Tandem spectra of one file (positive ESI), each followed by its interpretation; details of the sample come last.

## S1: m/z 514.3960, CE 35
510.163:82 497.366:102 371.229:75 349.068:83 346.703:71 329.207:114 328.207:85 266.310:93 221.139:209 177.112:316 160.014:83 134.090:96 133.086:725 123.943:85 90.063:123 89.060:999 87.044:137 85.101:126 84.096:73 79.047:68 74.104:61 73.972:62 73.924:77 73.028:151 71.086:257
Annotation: Tentatively CCCCCCCCCOCCOCCOCCOCCOCCOCCOCCOCCO (C25H52O9, [M+NH4]+). Likely class: Organooxygen compounds. This scan alone may not settle the call. The spectrum may be mixed. RT 2.1 min.
Possible structures for C25H52O9 [M+NH4]+ (probability): 0.59 CCCCCCCCCOCCOCCOCCOCCOCCOCCOCCOCCO | 0.41 something else
Fragment ions: 371.229 = C16H35O9+ | 221.139 = C10H21O5+ | 177.112 = C8H17O4+ | 89.060 = C4H9O2+ | 87.044 = C4H7O2+ | 85.101 = C6H13+ | 73.028 = C3H5O2+ | 71.086 = C5H11+

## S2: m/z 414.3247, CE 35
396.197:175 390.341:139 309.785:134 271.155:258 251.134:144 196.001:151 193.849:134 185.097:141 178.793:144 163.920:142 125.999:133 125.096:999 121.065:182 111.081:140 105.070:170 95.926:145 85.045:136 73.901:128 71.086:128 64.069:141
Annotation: Low-mass fragments fit 125.096 C8H13O+, 121.065 C8H9O+, 111.081 C7H11O+, 105.070 C8H9+, 71.086 C5H11+. RT 2.1 min.

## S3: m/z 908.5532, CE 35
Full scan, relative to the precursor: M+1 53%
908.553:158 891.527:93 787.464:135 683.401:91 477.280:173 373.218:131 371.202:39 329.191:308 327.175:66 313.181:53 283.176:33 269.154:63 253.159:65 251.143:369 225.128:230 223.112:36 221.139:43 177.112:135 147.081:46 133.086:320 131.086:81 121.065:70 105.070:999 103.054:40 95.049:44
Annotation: Low-mass fragments fit 131.086 C10H11+, 121.065 C8H9O+, 105.070 C8H9+. RT 2.1 min.

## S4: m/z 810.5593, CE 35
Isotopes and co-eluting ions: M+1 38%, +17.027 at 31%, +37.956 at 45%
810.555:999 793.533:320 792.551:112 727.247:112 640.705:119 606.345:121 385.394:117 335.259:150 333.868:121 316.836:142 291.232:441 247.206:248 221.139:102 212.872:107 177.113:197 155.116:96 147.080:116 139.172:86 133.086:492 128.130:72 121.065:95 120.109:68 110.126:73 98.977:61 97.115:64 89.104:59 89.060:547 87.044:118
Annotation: Ion C41H80NO14+, likely [M+NH4]+ of C41H76O14; structure open. Likely class: Phenol ethers. RT 2.1 min.
Possible structures for C41H76O14 [M+NH4]+ (probability): 0.49 CCCCCCCCCc1ccc(OCCOCCOCCOCCOCCOCCOCCOCCOCCOCCOCCOCCOCCO)cc1 | 0.51 something else
Fragment ions: 810.555 = C41H80NO14+ (precursor) | 793.533 = C41H77O14+ loss of NH3 | 335.259 = C21H35O3+ | 291.232 = C19H31O2+ | 247.206 = C17H27O+ | 221.139 = C10H21O5+ | 177.113 = C8H17O4+ | 147.080 = C10H11O+ | 121.065 = C8H9O+ | 89.060 = C4H9O2+ | 87.044 = C4H7O2+

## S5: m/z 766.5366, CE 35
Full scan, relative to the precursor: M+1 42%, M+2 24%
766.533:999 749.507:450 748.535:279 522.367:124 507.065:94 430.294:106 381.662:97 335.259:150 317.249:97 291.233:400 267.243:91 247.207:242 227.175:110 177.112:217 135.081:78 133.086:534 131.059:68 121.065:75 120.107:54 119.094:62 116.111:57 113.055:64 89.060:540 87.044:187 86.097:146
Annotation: Low-mass fragments fit 135.081 C9H11O+, 121.065 C8H9O+, 89.060 C4H9O2+, 87.044 C4H7O2+, 86.097 C5H12N+. RT 2.1 min.

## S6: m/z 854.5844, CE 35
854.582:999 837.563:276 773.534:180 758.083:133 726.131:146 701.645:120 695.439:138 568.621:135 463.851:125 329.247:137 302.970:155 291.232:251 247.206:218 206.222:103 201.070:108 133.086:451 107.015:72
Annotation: Best ion formula, uncertain: C43H84NO15+. This scan alone may not settle the call. RT 2.1 min.

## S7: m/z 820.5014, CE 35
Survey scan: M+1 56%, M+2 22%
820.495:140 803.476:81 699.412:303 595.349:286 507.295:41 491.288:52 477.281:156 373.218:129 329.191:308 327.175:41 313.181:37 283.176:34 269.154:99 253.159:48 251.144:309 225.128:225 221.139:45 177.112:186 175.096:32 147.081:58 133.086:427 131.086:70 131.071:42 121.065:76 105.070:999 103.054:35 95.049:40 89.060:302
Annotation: Low-mass fragments fit 131.086 C10H11+, 121.065 C8H9O+, 105.070 C8H9+, 89.060 C4H9O2+. RT 2.1 min.

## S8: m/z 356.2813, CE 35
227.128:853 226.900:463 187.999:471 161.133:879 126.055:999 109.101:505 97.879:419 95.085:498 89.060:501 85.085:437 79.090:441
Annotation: Composition C20H38NO4+; not identified further. This scan alone may not settle the call. RT 2.1 min.
Fragment ions: 227.128 = C12H19O4+ | 161.133 = C12H17+ | 126.055 = C6H8NO2+ | 109.101 = C8H13+ | 95.085 = C7H11+

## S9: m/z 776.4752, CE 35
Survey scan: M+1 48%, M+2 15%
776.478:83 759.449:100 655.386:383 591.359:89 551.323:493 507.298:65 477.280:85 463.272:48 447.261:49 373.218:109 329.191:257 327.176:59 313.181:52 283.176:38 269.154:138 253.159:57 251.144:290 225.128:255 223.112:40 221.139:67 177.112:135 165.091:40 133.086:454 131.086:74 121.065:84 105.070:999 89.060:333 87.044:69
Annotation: Precursor loses NH3 to 759.449. Low-mass fragments fit 131.086 C10H11+, 121.065 C8H9O+, 105.070 C8H9+, 89.060 C4H9O2+, 87.044 C4H7O2+. RT 2.1 min.

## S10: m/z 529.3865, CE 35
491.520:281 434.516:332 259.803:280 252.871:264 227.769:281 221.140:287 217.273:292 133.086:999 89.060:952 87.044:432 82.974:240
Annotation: Low-mass fragments fit 89.060 C4H9O2+, 87.044 C4H7O2+. RT 2.2 min.

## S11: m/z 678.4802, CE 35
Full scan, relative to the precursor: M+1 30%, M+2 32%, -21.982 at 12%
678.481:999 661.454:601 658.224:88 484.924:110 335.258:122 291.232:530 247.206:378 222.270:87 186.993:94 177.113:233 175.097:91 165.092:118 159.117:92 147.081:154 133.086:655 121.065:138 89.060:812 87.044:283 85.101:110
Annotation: Tentatively CCCCCCCCCc1ccc(OCCOCCOCCOCCOCCOCCOCCOCCOCCOCCO)cc1 or a related isomer (C35H64O11, [M+NH4]+). RT 2.2 min.
Possible structures for C35H64O11 [M+NH4]+ (probability): 0.17 CCCCCCCCCc1ccc(OCCOCCOCCOCCOCCOCCOCCOCCOCCOCCO)cc1 | 0.14 CCCCCCC(C)(C)c1ccc(OCCOCCOCCOCCOCCOCCOCCOCCOCCOCCO)cc1 | 0.06 CC(C)CC(C)CC(C)c1ccc(OCCOCCOCCOCCOCCOCCOCCOCCOCCOCCO)cc1 | 0.63 something else
Fragment ions: 678.481 = C35H68NO11+ (precursor) | 661.454 = C35H65O11+ loss of NH3 | 335.258 = C21H35O3+ | 291.232 = C19H31O2+ | 247.206 = C17H27O+ | 177.113 = C8H17O4+ | 175.097 = C8H15O4+ | 165.092 = C10H13O2+ | 159.117 = C12H15+ | 147.081 = C10H11O+ | 121.065 = C8H9O+ | 89.060 = C4H9O2+ | 87.044 = C4H7O2+ | 85.101 = C6H13+

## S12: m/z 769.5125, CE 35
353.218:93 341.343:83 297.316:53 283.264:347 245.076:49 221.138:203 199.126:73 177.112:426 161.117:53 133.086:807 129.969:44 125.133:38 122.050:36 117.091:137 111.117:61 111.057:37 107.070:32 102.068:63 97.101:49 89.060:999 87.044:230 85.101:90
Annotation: Low-mass fragments fit 161.117 C8H17O3+, 117.091 C6H13O2+, 111.117 C8H15+, 89.060 C4H9O2+, 87.044 C4H7O2+, 85.101 C6H13+. The spectrum may be mixed. RT 2.2 min.

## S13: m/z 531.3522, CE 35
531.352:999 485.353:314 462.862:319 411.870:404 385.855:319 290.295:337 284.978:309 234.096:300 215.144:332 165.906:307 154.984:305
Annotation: Composition C26H52NaO9+; not identified further. Another ion of the same compound would help confirm this. The spectrum may be mixed. RT 2.2 min.

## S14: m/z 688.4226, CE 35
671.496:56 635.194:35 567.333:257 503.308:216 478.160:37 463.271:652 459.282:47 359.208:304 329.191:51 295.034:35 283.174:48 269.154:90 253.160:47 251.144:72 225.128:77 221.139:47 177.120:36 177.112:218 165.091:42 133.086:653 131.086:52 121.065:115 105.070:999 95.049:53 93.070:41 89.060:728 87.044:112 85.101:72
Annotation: Low-mass fragments fit 131.086 C10H11+, 121.065 C8H9O+, 105.070 C8H9+, 95.049 C6H7O+, 89.060 C4H9O2+, 87.044 C4H7O2+, 85.101 C6H13+. The spectrum may be mixed. RT 2.2 min.

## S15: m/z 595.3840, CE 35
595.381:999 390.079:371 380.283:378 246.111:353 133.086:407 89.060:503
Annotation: Ion C31H56NaO9+, likely [M+Na]+ of C31H56O9; structure open. Another ion of the same compound would help confirm this. RT 2.2 min.

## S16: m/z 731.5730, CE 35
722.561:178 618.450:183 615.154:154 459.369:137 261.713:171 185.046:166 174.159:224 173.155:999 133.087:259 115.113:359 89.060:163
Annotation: Best ion formula, uncertain: C37H80NO12+. The selected precursor is its M+1 isotope peak. RT 2.3 min.

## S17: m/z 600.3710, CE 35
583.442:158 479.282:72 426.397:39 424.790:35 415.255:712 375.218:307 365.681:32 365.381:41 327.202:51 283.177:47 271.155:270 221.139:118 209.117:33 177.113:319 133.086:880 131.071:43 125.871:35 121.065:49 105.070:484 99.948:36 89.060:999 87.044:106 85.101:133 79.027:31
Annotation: Low-mass fragments fit 105.070 C8H9+, 89.060 C4H9O2+, 87.044 C4H7O2+, 85.101 C6H13+. The spectrum may be mixed. RT 2.3 min.

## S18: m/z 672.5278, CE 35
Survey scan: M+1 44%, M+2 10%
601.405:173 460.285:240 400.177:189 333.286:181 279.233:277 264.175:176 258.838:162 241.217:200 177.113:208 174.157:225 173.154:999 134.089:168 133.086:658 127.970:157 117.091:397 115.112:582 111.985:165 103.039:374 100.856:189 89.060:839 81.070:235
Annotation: Ion C34H74NO11+, likely [M+NH4]+ of C34H70O11; structure open. RT 2.3 min.
Fragment ions: 264.175 = C19H22N+ | 241.217 = C15H29O2+ | 177.113 = C8H17O4+ | 173.154 = C10H21O2+ | 117.091 = C6H13O2+ | 115.112 = C7H15O+ | 103.039 = C4H7O3+ | 89.060 = C4H9O2+ | 81.070 = C6H9+

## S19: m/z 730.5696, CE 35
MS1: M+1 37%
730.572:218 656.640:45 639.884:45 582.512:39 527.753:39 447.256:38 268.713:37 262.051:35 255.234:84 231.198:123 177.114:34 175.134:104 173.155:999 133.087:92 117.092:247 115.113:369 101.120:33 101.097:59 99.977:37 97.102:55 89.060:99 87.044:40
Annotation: Best ion formula, uncertain: C37H80NO12+. This scan alone may not settle the call. RT 2.3 min.

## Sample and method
Organism: Homo sapiens
Instrument: Obitrap ID-X Tribrid
Method: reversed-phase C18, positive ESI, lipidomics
Material: tibial bone
Decomposition stage: Skeletonised
Clinical group: deceased body donor
Time: 219 days post-mortem
Project: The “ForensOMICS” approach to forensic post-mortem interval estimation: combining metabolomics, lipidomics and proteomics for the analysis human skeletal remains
